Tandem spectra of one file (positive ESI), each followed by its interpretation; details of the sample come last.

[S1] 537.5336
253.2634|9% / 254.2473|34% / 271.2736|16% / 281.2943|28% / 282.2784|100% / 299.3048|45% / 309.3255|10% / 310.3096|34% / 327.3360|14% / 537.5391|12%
[M+H]+ of C34H68N2O2; a weak lead is N-[2-(hexadecanoylamino)ethyl]hexadecanamide, CCCCCCCCCCCCCCCC(=O)NCCNC(=O)CCCCCCCCCCCCCCC or something close to it. Eluted at 22.0 min.
Possible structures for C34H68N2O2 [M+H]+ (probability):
- N-[2-(hexadecanoylamino)ethyl]hexadecanamide, CCCCCCCCCCCCCCCC(=O)NCCNC(=O)CCCCCCCCCCCCCCC 57%
- CCCCCCCCCCCCCCCCCC(=O)NCCNC(=O)CCCCCCCCCCCCC (in silico) 4%
- other 39%

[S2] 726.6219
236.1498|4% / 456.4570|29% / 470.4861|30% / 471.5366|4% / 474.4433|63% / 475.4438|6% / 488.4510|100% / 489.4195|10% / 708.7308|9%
Ion formula C43H84NO7+; adduct and structure open. This scan alone may not settle the call. Eluted at 21.9 min.

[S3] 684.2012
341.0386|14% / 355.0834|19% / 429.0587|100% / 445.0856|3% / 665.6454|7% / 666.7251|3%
Likely siloxane background ion. This scan alone may not settle the call. Eluted at 22.0 min.

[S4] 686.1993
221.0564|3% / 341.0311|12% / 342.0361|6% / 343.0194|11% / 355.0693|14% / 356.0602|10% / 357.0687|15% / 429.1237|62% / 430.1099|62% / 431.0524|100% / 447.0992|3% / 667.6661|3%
Likely siloxane background ion. This scan alone may not settle the call. Eluted at 22.0 min.

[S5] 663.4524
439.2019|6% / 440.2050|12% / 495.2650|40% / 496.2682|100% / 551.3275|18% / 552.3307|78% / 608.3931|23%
Ion formula C42H64O4P+; adduct and structure open. Much of the strong signal is not assigned to this ion. Eluted at 21.7 min.

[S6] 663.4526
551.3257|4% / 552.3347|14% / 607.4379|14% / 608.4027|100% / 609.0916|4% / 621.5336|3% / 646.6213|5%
Tentative composition C42H64O4P+. This scan alone may not settle the call. Eluted at 21.9 min.

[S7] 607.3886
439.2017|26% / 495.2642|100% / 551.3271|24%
C38H56O4P+; most likely C38H55O4P as [M+H]+. No structure assigned. Class: Organic phosphoric acids and derivatives. Eluted at 21.6 min.
Possible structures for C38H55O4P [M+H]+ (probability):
- CC(C)(C)c1ccc(OP(=O)(Oc2ccc(C(C)(C)C)cc2C(C)(C)C)Oc2ccc(C(C)(C)C)cc2C(C)(C)C)cc1 (in silico) 16%
- (2-tert-butylphenyl) bis(2,4-ditert-butylphenyl) phosphate, CC(C)(C)c1ccc(OP(=O)(Oc2ccccc2C(C)(C)C)Oc2ccc(C(C)(C)C)cc2C(C)(C)C)c(C(C)(C)C)c1 4%
- other 80%

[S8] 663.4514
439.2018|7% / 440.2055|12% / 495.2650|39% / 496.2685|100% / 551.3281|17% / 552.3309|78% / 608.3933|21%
Fragments: 551.3281 C34H48O4P+, 495.2650 C30H40O4P+. Ion formula C42H64O4P+; adduct and structure open. Eluted at 21.6 min.

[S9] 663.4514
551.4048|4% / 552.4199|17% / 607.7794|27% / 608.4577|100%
Ion formula C42H64O4P+; adduct and structure open. This scan alone may not settle the call. Much of the strong signal is not assigned to this ion. Eluted at 21.6 min.

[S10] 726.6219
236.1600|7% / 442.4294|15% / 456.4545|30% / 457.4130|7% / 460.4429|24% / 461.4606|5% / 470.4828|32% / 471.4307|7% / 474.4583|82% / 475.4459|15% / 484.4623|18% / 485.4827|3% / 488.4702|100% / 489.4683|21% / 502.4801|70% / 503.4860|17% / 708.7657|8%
Ion formula C43H84NO7+; adduct and structure open. This scan alone may not settle the call. Eluted at 22.1 min.

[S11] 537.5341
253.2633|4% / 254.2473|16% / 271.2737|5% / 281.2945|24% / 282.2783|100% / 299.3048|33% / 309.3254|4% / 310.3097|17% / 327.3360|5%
Peaks explained: 299.3048 C18H39N2O+, 282.2783 C18H36NO+. [M+H]+ of C34H68N2O2; a weak lead is N-[2-(hexadecanoylamino)ethyl]hexadecanamide, CCCCCCCCCCCCCCCC(=O)NCCNC(=O)CCCCCCCCCCCCCCC or something close to it. Eluted at 21.8 min.
Possible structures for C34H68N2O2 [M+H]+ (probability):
- N-[2-(hexadecanoylamino)ethyl]hexadecanamide, CCCCCCCCCCCCCCCC(=O)NCCNC(=O)CCCCCCCCCCCCCCC 57%
- CCCCCCCCCCCCCCCCCC(=O)NCCNC(=O)CCCCCCCCCCCCC (in silico) 4%
- other 39%

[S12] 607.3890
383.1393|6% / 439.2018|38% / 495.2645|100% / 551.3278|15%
Assigned ions: 495.2645 C30H40O4P+, 439.2018 C26H32O4P+. C38H56O4P+; most likely C38H55O4P as [M+H]+. No structure assigned. Eluted at 21.8 min.
Possible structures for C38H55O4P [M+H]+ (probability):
- CC(C)(C)c1ccc(OP(=O)(Oc2ccc(C(C)(C)C)cc2C(C)(C)C)Oc2ccc(C(C)(C)C)cc2C(C)(C)C)cc1 (in silico) 16%
- (2-tert-butylphenyl) bis(2,4-ditert-butylphenyl) phosphate, CC(C)(C)c1ccc(OP(=O)(Oc2ccccc2C(C)(C)C)Oc2ccc(C(C)(C)C)cc2C(C)(C)C)c(C(C)(C)C)c1 4%
- other 80%

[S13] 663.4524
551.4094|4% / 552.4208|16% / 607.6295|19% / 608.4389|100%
Ion formula C42H64O4P+; adduct and structure open. This scan alone may not settle the call. Eluted at 21.7 min.

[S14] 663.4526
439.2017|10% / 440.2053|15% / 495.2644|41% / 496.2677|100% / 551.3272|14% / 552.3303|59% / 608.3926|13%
Ion formula C42H64O4P+; adduct and structure open. Much of the strong signal is not assigned to this ion. Eluted at 21.9 min.

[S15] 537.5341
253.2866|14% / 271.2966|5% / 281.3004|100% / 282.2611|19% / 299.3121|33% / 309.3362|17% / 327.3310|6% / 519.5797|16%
Ion formula C34H69N2O2+; adduct and structure open. This scan alone may not settle the call. Much of the strong signal is not assigned to this ion. Eluted at 21.8 min.

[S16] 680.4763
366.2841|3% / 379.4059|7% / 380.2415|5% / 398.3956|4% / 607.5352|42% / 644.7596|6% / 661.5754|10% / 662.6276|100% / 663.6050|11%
Tentative composition C42H67NO4P+. This ion alone may not settle the call. Much of the strong signal is not assigned to this ion. Eluted at 21.5 min.

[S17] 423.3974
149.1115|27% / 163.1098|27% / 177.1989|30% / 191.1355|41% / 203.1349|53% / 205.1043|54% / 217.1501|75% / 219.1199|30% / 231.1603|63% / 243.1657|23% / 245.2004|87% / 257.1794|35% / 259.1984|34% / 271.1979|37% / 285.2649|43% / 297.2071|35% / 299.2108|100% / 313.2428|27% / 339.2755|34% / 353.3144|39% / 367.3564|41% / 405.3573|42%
Tentative composition C31H51+. This scan alone may not settle the call. Much of the strong signal is not assigned to this ion. Eluted at 22.1 min.

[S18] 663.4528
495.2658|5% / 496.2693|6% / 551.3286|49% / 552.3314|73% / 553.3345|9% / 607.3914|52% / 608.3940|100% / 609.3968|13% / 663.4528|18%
Main product ions: 607.3914 C38H56O4P+, 551.3286 C34H48O4P+, 495.2658 C30H40O4P+. [M+H]+ of C42H63O4P, probably Tris(2,4-di-tert-butylphenyl)phosphate, CC(C)(C)c1ccc(OP(=O)(Oc2ccc(C(C)(C)C)cc2C(C)(C)C)Oc2ccc(C(C)(C)C)cc2C(C)(C)C)c(C(C)(C)C)c1. Class: Organic phosphoric acids and derivatives. Eluted at 22.1 min.
Possible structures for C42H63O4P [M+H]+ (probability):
- Tris(2,4-di-tert-butylphenyl)phosphate, CC(C)(C)c1ccc(OP(=O)(Oc2ccc(C(C)(C)C)cc2C(C)(C)C)Oc2ccc(C(C)(C)C)cc2C(C)(C)C)c(C(C)(C)C)c1 87%
- other 13%

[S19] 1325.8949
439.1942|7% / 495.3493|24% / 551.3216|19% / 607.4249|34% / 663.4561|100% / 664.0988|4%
Tentative composition C84H127O8P2+. This ion alone may not settle the call. Much of the strong signal is not assigned to this ion. Eluted at 21.7 min.

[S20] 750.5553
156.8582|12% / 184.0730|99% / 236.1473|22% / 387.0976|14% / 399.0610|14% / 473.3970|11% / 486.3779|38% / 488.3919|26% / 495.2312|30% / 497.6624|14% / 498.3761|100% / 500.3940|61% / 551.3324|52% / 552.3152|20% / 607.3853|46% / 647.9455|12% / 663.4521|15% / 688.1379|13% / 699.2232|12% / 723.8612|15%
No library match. Tentative formulas, best first: C40H82NO7P2+, score 0.31. Eluted at 21.5 min.

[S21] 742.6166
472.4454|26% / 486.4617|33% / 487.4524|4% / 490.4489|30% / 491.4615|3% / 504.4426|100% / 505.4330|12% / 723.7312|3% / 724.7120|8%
Ion formula C43H84NO8+; adduct and structure open. This scan alone may not settle the call. Eluted at 22.0 min.

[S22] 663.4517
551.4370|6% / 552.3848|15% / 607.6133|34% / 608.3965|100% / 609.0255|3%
[M+H]+ of C42H63O4P, probably Tris(2,4-di-tert-butylphenyl)phosphate, CC(C)(C)c1ccc(OP(=O)(Oc2ccc(C(C)(C)C)cc2C(C)(C)C)Oc2ccc(C(C)(C)C)cc2C(C)(C)C)c(C(C)(C)C)c1. Class: Organic phosphoric acids and derivatives. This scan alone may not settle the call. Eluted at 21.4 min.
Possible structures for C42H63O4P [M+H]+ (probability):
- Tris(2,4-di-tert-butylphenyl)phosphate, CC(C)(C)c1ccc(OP(=O)(Oc2ccc(C(C)(C)C)cc2C(C)(C)C)Oc2ccc(C(C)(C)C)cc2C(C)(C)C)c(C(C)(C)C)c1 74%
- other 26%

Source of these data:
Source given for the study: soil microbial community
Instrument: LTQ Orbitrap Velos Pro
Treatment: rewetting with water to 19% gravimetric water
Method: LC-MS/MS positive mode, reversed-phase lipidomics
Time: 30 min after wet-up
Material: arid grassland soil
Title: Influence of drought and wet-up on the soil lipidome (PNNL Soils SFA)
